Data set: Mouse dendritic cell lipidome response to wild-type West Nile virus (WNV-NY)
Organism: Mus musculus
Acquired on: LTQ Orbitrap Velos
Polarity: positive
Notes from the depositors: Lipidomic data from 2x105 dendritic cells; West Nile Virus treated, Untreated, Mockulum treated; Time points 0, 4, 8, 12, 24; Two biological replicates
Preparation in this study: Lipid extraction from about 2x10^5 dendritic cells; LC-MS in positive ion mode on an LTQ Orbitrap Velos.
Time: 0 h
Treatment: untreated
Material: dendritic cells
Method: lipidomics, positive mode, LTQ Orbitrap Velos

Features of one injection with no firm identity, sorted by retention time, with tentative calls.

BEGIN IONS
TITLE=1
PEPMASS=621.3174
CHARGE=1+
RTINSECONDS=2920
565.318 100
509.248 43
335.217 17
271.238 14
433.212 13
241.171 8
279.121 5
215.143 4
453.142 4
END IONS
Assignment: The ion is C33H51O7P2+. This scan alone may not settle the call.

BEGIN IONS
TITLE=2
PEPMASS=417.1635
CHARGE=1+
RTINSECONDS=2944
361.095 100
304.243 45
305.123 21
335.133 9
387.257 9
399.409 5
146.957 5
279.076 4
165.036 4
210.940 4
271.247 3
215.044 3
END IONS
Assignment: The ion is C19H31O6P2+. This scan alone may not settle the call.

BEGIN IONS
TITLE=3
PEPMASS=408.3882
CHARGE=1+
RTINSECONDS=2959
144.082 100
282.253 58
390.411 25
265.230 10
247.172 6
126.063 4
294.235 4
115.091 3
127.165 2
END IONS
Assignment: The ion is C26H50NO2+. This scan alone may not settle the call.

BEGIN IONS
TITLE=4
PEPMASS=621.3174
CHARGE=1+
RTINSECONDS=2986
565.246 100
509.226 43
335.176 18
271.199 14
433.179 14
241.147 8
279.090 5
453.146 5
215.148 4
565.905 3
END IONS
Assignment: The ion is C33H51O7P2+. This scan alone may not settle the call.

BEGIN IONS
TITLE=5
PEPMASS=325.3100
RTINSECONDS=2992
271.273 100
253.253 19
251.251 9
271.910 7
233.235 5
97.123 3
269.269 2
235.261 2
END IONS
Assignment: The ion is C21H41O2+. This scan alone may not settle the call. Some main peaks are unassigned, so the spectrum may be mixed.

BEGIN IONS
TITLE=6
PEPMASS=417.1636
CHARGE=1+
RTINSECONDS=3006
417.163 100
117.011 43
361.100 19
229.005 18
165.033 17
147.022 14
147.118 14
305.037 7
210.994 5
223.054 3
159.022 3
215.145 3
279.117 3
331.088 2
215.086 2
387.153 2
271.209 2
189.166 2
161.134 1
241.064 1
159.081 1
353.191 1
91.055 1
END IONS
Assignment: Neutral losses: C4H8 to 361.100. Tentatively CC(C)(C)c1ccc(OP2OCC3(COP(O)OC3)CO2)c(C(C)(C)C)c1 or a related isomer (C19H30O6P2, [M+H]+). Confidence 0.52.
Structure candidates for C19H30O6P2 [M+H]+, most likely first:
CC(C)(C)c1ccc(OP2OCC3(COP(O)OC3)CO2)c(C(C)(C)C)c1: 0.35
CC(C)(C)c1cccc(C(C)(C)C)c1OP1OCC2(COP(O)OC2)CO1 (in silico): 0.03
none of these: 0.62

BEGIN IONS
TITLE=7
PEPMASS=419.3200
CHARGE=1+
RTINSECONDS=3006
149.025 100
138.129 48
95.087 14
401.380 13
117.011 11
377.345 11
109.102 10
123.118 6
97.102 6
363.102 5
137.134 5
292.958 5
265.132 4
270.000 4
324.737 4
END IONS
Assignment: C26H43O4+; most likely C26H42O4 as [M+H]+. No structure assigned. Likely class: Benzene and substituted derivatives. This scan alone may not settle the call. Confidence 0.71.

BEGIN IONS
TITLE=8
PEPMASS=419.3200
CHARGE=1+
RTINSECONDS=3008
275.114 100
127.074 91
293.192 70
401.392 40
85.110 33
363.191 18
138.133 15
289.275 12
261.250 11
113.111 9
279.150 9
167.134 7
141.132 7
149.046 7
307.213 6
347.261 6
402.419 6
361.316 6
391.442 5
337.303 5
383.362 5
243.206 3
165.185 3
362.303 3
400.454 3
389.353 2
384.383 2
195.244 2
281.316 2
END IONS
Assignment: Tentative composition C26H43O4+. This scan alone may not settle the call. Some main peaks are unassigned, so the spectrum may be mixed.

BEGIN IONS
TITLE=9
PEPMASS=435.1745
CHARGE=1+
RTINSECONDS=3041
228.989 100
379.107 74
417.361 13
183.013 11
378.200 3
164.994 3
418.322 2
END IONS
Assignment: The ion is C19H33O7P2+. This scan alone may not settle the call.

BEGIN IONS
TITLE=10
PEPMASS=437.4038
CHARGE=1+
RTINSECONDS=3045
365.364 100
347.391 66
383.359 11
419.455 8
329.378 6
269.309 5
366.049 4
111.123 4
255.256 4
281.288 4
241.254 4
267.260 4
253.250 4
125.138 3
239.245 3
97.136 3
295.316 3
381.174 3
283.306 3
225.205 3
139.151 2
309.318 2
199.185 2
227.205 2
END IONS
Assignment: Tentative composition C28H53O3+. This scan alone may not settle the call. Some main peaks are unassigned, so the spectrum may be mixed.

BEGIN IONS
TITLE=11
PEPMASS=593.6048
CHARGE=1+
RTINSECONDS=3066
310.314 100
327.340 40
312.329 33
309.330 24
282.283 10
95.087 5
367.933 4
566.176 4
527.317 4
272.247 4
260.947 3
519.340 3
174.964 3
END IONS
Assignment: Tentative composition C38H77N2O2+. This scan alone may not settle the call. Confidence 0.66.
Structure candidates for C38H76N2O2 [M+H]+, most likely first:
CCCCCCCCCCCCCCCCCC(=O)NCCNC(=O)CCCCCCCCCCCCCCCCC: 0.16
none of these: 0.84

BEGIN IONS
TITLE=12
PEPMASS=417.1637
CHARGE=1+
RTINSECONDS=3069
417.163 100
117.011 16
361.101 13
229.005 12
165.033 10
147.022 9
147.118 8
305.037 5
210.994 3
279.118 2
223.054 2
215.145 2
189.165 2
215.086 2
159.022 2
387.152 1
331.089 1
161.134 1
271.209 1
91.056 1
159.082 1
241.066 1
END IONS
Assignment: Neutral losses: C4H8 to 361.101. Tentatively CC(C)(C)c1ccc(OP2OCC3(COP(O)OC3)CO2)c(C(C)(C)C)c1 or a related isomer (C19H30O6P2, [M+H]+). Confidence 0.51.
Structure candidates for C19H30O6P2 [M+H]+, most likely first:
CC(C)(C)c1ccc(OP2OCC3(COP(O)OC3)CO2)c(C(C)(C)C)c1: 0.35
none of these: 0.65

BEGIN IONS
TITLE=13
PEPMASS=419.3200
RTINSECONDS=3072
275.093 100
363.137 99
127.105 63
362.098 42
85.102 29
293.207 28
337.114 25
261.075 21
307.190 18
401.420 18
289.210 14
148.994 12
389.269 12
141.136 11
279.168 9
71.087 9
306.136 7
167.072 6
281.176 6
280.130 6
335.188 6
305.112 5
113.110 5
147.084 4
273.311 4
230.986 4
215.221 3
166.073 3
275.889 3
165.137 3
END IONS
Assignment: Tentative composition C26H43O4+. This scan alone may not settle the call. Some main peaks are unassigned, so the spectrum may be mixed.

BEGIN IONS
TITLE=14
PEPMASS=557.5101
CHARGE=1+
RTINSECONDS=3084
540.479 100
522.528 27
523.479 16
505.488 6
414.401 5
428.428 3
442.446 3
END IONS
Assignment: C36H65N2O2+; most likely C36H64N2O2 as [M+H]+. No structure assigned. This scan alone may not settle the call. Confidence 0.86.

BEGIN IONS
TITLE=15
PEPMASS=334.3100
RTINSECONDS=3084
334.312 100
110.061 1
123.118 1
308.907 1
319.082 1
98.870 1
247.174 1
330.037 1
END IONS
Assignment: Tentative composition C22H40NO+.

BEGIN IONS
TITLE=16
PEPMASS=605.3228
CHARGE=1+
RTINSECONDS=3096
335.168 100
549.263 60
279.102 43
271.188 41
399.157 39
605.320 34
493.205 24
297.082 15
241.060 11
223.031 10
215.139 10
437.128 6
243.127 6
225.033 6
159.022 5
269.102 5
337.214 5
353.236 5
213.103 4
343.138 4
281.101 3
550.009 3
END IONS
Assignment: Neutral losses: C4H8 to 549.263. [M+H]+ of C33H50O6P2, probably Bis (2,4-di-tert-butylphenyl) pentaerythritol diphosphite, CC(C)(C)c1ccc(OP2OCC3(CO2)COP(Oc2ccc(C(C)(C)C)cc2C(C)(C)C)OC3)c(C(C)(C)C)c1. Likely class: Benzene and substituted derivatives. This scan alone may not settle the call. Confidence 0.73.
Structure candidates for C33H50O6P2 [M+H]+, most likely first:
Bis (2,4-di-tert-butylphenyl) pentaerythritol diphosphite, CC(C)(C)c1ccc(OP2OCC3(CO2)COP(Oc2ccc(C(C)(C)C)cc2C(C)(C)C)OC3)c(C(C)(C)C)c1: 0.73
none of these: 0.27
